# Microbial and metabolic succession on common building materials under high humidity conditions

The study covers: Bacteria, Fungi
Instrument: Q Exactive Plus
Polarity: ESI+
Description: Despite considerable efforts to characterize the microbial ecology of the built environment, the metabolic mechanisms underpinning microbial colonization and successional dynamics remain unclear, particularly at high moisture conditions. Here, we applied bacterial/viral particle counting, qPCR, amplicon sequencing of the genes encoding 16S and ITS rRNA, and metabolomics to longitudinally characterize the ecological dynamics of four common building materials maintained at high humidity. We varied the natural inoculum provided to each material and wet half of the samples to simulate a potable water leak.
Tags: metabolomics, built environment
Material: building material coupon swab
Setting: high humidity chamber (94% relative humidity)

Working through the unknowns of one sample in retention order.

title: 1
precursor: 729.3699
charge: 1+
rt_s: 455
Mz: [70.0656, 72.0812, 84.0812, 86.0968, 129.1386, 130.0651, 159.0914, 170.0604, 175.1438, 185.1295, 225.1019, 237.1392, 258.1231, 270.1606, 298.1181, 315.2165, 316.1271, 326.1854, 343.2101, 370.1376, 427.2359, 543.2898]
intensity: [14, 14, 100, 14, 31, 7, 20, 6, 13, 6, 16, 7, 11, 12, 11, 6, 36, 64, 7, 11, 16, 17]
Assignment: Low-mass fragments fit 159.0914 C10H11N2+, 130.0651 C9H8N+, 129.1386 C7H17N2+, 86.0968 C5H12N+, 84.0812 C5H10N+, 72.0812 C4H10N+, 70.0656 C4H8N+. Often a marker: 159.0914 (tryptophan immonium), 84.0812 (lysine or pipecolate immonium); isomers are possible.

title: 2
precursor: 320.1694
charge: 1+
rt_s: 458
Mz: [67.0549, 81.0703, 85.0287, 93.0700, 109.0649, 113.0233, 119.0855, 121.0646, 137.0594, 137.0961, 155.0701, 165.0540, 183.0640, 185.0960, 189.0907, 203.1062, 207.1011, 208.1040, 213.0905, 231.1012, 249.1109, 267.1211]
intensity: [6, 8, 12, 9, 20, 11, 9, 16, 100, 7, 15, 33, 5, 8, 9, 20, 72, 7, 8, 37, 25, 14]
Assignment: Tentative composition C14H26NO7+.
Fragment ions: 67.0549 C5H7+; 81.0703 C6H9+; 85.0287 C4H5O2+; 93.0700 C7H9+; 109.0649 C7H9O+; 113.0233 C5H5O3+; 119.0855 C9H11+; 121.0646 C8H9O+ (C6H17NO6 lost); 137.0594 C8H9O2+ (C6H17NO5 lost); 137.0961 C9H13O+ (C5H13NO6 lost); 155.0701 C8H11O3+ (C6H15NO4 lost); 165.0540 C9H9O3+ (C5H17NO4 lost); 185.0960 C13H13O+ (CH13NO6 lost); 189.0907 C12H13O2+ (C2H13NO5 lost); 203.1062 C13H15O2+ (CH11NO5 lost); 207.1011 C12H15O3+ (C2H11NO4 lost); 231.1012 C14H15O3+ (H11NO4 lost); 249.1109 C14H17O4+ (H9NO3 lost)

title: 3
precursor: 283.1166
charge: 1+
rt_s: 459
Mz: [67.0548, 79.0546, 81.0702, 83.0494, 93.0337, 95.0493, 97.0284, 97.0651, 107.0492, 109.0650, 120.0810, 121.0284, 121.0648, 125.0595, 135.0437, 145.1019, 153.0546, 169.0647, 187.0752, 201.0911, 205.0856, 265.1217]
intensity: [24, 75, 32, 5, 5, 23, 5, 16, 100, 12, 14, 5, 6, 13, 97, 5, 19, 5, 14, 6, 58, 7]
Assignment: Formula candidates: C14H19O6+, score 0.85. The first would be C14H18O6 as [M+H]+. Under C14H19O6+: main product ions: 205.0856 C12H13O3+, 201.0911 C13H13O2+, 187.0752 C12H11O2+, 169.0647 C12H9O+, 153.0546 C8H9O3+, 145.1019 C11H13+, 135.0437 C8H7O2+, 125.0595 C7H9O2+, 121.0648 C8H9O+, 121.0284 C7H5O2+, 109.0650 C7H9O+, 107.0492 C7H7O+, 97.0651 C6H9O+, 97.0284 C5H5O2+, 95.0493 C6H7O+, 93.0337 C6H5O+, 83.0494 C5H7O+, 81.0702 C6H9+, 79.0546 C6H7+, 67.0548 C5H7+.

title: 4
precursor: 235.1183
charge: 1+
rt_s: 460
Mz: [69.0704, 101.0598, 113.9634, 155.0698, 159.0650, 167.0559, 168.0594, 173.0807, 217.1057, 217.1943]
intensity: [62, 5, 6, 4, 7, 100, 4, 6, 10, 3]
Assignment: Likely formula C11H14N4O2 ([M+H]+, ion C11H15N4O2+).
Fragment ions: 69.0704 C5H9+ (C6H6N4O2 lost); 101.0598 C5H9O2+ (C6H6N4 lost); 167.0559 C6H7N4O2+ (C5H8 lost)

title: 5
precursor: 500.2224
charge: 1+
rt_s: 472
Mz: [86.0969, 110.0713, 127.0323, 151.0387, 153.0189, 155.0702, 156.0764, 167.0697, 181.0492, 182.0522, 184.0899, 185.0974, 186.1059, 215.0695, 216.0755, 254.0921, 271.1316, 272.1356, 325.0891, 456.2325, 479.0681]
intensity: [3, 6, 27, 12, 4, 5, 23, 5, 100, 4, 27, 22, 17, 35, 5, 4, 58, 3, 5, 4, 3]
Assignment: Tentative composition C25H35NNaO8+. This ion alone may not settle the call.
Fragment ions: 151.0387 C8H7O3+; 155.0702 C8H11O3+; 167.0697 C9H11O3+; 181.0492 C9H9O4+; 215.0695 C13H11O3+; 325.0891 C13H18NaO8+ (C12H17N lost)

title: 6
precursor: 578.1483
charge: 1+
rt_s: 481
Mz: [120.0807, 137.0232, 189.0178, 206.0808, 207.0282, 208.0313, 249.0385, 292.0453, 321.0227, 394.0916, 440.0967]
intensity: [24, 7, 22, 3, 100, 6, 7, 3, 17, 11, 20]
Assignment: Tentative composition C26H28NO14+.
Fragment ions: 120.0807 C8H10N+; 137.0232 C7H5O3+; 207.0282 C10H7O5+; 249.0385 C12H9O6+; 321.0227 C14H9O9+; 394.0916 C21H16NO7+ (C5H12O7 lost); 440.0967 C22H18NO9+ (C4H10O5 lost)

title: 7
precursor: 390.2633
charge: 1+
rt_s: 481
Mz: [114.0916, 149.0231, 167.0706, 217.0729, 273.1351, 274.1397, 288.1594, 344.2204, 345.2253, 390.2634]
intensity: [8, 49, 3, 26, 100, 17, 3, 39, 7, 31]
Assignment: Formula candidates: C23H36NO4+, score 0.84. Under C23H36NO4+: fragment formulas: 344.2204 C21H30NO3+, 149.0231 C8H5O3+, 114.0916 C6H12NO+.

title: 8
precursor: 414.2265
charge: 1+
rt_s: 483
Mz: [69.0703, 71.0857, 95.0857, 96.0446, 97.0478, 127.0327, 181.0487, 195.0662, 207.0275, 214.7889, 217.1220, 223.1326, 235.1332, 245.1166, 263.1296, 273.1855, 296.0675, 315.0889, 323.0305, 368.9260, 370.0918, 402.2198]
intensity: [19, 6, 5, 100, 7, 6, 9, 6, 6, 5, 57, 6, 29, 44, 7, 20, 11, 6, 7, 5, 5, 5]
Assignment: Tentative composition C24H32NO5+.
Fragment ions: 69.0703 C5H9+; 71.0857 C5H11+; 95.0857 C7H11+; 96.0446 C5H6NO+; 181.0487 C9H9O4+; 217.1220 C14H17O2+ (C10H15NO3 lost); 223.1326 C13H19O3+ (C11H13NO2 lost); 235.1332 C14H19O3+ (C10H13NO2 lost); 245.1166 C15H17O3+ (C9H15NO2 lost); 273.1855 C18H25O2+ (C6H7NO3 lost)

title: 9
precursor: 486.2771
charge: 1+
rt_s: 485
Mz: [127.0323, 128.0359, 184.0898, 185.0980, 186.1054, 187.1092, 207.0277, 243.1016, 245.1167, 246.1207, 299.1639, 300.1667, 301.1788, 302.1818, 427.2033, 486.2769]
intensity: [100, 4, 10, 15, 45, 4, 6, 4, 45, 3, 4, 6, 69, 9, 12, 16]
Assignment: Formula candidates: C27H40N3O3S+, score 0.17.

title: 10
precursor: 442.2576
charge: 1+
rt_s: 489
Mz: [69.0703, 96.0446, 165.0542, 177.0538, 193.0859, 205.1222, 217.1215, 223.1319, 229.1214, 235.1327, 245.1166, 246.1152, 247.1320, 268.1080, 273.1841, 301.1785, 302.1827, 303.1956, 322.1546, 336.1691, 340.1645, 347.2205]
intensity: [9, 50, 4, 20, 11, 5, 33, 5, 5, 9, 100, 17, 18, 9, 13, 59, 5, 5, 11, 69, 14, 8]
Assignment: Tentative composition C26H36NO5+.
Fragment ions: 69.0703 C5H9+; 96.0446 C5H6NO+; 165.0542 C9H9O3+; 177.0538 C10H9O3+; 193.0859 C11H13O3+; 205.1222 C13H17O2+; 217.1215 C14H17O2+; 223.1319 C13H19O3+; 229.1214 C15H17O2+; 235.1327 C14H19O3+; 245.1166 C15H17O3+ (C11H19NO2 lost); 247.1320 C15H19O3+ (C11H17NO2 lost); 273.1841 C18H25O2+ (C8H11NO3 lost); 301.1785 C19H25O3+ (C7H11NO2 lost); 303.1956 C19H27O3+ (C7H9NO2 lost); 347.2205 C21H31O4+ (C5H5NO lost)

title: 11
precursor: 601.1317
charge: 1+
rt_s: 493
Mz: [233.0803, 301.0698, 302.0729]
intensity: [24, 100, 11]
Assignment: Tentative composition C32H25O12+.
Fragment ions: 233.0803 C13H13O4+; 301.0698 C16H13O6+

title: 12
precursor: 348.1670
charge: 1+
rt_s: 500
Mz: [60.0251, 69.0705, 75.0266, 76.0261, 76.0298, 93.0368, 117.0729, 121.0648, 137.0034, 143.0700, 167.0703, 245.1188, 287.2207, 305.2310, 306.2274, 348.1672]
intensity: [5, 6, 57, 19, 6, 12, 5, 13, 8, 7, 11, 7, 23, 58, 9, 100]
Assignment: Low-mass fragments fit 143.0700 C7H11O3+, 121.0648 C8H9O+, 69.0705 C5H9+.

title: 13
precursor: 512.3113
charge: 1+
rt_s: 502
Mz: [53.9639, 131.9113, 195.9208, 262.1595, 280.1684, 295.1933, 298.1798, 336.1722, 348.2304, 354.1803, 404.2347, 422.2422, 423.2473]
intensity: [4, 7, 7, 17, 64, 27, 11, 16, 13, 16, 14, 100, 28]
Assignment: Tentative composition C29H42N3O5+. This ion alone may not settle the call.
Fragment ions: 262.1595 C19H20N+; 280.1684 C19H22NO+; 295.1933 C20H25NO+•; 298.1798 C19H24NO2+; 336.1722 C22H24O3+•; 348.2304 C21H32O4+•; 354.1803 C20H24N3O3+ (C9H18O2 lost); 404.2347 C27H32O3+•; 422.2422 C25H32N3O3+ (C4H10O2 lost)

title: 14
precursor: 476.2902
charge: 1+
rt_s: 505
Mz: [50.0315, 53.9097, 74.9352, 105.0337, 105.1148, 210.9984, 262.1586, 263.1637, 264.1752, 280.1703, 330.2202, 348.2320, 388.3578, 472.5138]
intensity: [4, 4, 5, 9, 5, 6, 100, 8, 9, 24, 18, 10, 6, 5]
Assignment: Tentative composition C29H38N3O3+. This ion alone may not settle the call.
Fragment ions: 105.0337 C7H5O+; 262.1586 C19H20N+; 264.1752 C19H22N+; 280.1703 C19H22NO+ (C10H16N2O2 lost); 330.2202 C24H28N+ (C5H10N2O3 lost); 348.2320 C24H30NO+ (C5H8N2O2 lost)

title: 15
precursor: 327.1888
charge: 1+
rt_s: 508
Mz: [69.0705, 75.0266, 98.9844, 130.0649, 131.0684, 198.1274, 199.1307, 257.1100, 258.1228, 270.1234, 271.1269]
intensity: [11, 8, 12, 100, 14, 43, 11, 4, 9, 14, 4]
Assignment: Low-mass fragments fit 130.0649 C9H8N+, 69.0705 C5H9+. Often a marker: 130.0649 (indole methylene); isomers are possible.
